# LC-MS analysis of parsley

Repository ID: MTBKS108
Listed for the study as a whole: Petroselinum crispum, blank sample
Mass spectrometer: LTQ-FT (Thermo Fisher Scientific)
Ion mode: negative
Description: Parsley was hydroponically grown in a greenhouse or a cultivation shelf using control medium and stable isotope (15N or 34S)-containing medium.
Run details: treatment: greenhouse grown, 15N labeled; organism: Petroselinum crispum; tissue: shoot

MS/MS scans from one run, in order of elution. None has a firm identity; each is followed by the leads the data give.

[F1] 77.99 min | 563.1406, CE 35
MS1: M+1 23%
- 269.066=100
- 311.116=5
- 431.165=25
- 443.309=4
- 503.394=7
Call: Likely formula C26H28O14 ([M-H]-, ion C26H27O14-). This scan alone may not settle the call. Confidence 0.92.
Peak assignments: 269.066 = C12H13O7-
Ranked candidates for C26H28O14 [M-H]-: Apiin, O=c1cc(-c2ccc(O)cc2)oc2cc(OC3OC(CO)C(O)C(O)C3OC3OCC(O)(CO)C3O)cc(O)c12: 0.26; 7-O-[beta-arabinopyranosyl-(1->6)-glucosyl]apigenin, O=c1cc(-c2ccc(O)cc2)oc2cc(OC3OC(COC4OCC(O)C(O)C4O)C(O)C(O)C3O)cc(O)c12: 0.04; something else: 0.70

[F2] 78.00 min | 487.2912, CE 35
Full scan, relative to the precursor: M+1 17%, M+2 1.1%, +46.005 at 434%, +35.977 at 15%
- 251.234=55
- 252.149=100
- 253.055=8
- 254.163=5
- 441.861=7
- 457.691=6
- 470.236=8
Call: Tentative composition C25H43O9-. Much of the strong signal is not assigned to this ion.

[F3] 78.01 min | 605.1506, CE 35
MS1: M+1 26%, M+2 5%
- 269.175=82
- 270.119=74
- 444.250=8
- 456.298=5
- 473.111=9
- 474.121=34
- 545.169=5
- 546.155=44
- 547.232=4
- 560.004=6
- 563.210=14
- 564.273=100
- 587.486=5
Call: Tentative composition C28H29O15-. This scan alone may not settle the call. Much of the strong signal is not assigned to this ion.

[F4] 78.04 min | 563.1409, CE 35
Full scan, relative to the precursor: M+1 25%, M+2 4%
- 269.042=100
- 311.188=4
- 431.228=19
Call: The ion is C26H27O14-. This scan alone may not settle the call.

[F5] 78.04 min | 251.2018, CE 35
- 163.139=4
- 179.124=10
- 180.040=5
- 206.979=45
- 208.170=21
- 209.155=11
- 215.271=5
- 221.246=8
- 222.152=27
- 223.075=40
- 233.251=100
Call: Tentative composition C16H27O2-. This ion alone may not settle the call. The spectrum may be mixed.

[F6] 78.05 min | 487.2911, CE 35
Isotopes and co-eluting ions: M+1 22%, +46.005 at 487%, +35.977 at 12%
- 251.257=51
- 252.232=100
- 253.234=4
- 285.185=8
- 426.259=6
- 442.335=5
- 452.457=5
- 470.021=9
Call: Tentative composition C25H43O9-. This scan alone may not settle the call. Much of the strong signal is not assigned to this ion.

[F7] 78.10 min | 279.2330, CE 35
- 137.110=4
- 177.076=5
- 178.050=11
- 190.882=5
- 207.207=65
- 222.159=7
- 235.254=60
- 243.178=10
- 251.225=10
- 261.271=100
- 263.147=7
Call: Tentative composition C18H31O2-. This scan alone may not settle the call. Much of the strong signal is not assigned to this ion. The spectrum may be mixed.

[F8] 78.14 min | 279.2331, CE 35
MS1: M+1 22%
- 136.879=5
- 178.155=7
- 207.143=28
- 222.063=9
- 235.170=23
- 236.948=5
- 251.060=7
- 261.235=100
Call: Tentative composition C18H31O2-. Much of the strong signal is not assigned to this ion.

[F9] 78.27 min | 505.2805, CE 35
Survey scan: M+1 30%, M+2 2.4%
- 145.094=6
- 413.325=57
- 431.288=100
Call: Tentative composition C28H41O8-. This scan alone may not settle the call. Much of the strong signal is not assigned to this ion.

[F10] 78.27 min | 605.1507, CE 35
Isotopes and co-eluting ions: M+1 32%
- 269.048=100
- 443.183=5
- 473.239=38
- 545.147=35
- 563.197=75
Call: Tentative composition C28H29O15-. This scan alone may not settle the call.

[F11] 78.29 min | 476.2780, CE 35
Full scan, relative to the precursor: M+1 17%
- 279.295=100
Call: The ion is C23H43NO7P-. This scan alone may not settle the call.

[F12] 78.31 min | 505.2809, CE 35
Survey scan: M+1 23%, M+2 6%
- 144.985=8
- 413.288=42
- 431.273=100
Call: Tentative composition C28H41O8-. This scan alone may not settle the call. Much of the strong signal is not assigned to this ion.

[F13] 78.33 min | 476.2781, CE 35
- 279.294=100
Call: Likely formula C23H44NO7P ([M-H]-, ion C23H43NO7P-). This scan alone may not settle the call. Confidence 0.92.

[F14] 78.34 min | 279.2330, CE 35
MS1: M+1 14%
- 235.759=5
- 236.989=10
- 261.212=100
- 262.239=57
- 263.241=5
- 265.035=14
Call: Tentative composition C18H31O2-. This scan alone may not settle the call. Much of the strong signal is not assigned to this ion.

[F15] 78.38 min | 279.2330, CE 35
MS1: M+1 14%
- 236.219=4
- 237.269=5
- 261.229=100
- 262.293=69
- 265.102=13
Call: Tentative composition C18H31O2-. This scan alone may not settle the call. Much of the strong signal is not assigned to this ion.

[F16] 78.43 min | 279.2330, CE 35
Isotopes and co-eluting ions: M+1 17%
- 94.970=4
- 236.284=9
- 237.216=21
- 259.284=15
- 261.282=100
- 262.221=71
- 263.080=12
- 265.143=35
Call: Tentative composition C18H31O2-. Much of the strong signal is not assigned to this ion.

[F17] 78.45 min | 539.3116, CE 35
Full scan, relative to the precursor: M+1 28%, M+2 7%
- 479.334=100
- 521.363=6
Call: Tentative composition C31H43N2O6-. This scan alone may not settle the call. Much of the strong signal is not assigned to this ion.

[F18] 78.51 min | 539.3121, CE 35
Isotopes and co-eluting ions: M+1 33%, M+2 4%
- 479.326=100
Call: Tentative composition C31H43N2O6-. This scan alone may not settle the call. Confidence 0.86.

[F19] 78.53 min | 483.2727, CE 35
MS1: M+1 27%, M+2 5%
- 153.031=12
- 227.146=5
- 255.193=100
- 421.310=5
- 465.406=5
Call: Formula: undetermined. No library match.
